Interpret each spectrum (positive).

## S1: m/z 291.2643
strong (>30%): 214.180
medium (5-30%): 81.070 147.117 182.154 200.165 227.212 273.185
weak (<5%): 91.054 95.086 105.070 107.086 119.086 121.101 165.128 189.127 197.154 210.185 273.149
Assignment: Fragments with one fitting formula: 81.070 C6H9+. Ranked ion formulas (unconfirmed): C15H35N2O3+ (score 0.13, explains 65%). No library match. tR 467 s.

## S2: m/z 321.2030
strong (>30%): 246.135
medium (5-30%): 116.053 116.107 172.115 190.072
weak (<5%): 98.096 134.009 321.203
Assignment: Ranked ion formulas (unconfirmed): C15H33N2OS2+ (score 0.88, explains 100%). The first would be C15H32N2OS2 as [M+H]+. Assuming C15H33N2OS2+: peaks explained: 246.135 C12H24NS2+, 190.072 C8H16NS2+, 172.115 C9H18NS+, 116.107 C6H14NO+, 116.053 C5H10NS+. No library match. tR 464 s.

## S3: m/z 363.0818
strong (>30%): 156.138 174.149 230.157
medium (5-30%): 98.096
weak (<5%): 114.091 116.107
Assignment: Fragments with one fitting formula: 156.138 C9H18NO+, 98.096 C6H12N+. No formula scored well. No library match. tR 467 s.

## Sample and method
Source given for the study: environmental samples
Instrument: Q Exactive
Study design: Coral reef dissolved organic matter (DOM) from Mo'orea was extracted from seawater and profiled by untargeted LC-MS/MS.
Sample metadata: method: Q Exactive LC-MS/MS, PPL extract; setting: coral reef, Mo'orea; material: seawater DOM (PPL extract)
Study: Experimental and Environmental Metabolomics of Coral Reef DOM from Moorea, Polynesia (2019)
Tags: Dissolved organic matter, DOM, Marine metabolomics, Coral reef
